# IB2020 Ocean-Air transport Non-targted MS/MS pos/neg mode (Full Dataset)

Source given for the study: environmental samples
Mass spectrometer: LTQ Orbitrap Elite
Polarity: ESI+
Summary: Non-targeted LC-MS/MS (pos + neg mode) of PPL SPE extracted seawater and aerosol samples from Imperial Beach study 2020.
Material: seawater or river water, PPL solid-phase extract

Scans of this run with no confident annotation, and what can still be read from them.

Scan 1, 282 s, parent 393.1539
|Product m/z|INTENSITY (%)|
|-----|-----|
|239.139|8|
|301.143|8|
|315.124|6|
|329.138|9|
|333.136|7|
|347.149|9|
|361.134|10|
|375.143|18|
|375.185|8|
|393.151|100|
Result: Ion C20H25O8+, likely [M+H]+ of C20H24O8; structure open.

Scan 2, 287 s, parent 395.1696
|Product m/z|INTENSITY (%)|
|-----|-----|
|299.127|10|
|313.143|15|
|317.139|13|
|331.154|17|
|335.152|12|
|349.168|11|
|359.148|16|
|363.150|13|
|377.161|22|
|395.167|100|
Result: Ion C20H27O8+, likely [M+H]+ of C20H26O8; structure open.

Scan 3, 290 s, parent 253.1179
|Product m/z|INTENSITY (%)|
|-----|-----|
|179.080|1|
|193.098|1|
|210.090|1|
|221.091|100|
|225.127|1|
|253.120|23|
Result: Ion C12H17N2O4+, likely [M+H]+ of C12H16N2O4; structure open.
Possible structures for C12H16N2O4 [M+H]+ (probability): COC(=O)CCc1cnc(CCC(=O)OC)nc1: 0.06 | methyl 3-[5-(3-methoxy-3-oxopropyl)pyrazin-2-yl]propanoate, COC(=O)CCc1cnc(CCC(=O)OC)cn1: 0.06 | not listed: 0.88
Assigned peaks: 221.091 C11H13N2O3+ | 253.120 C12H17N2O4+ (precursor)
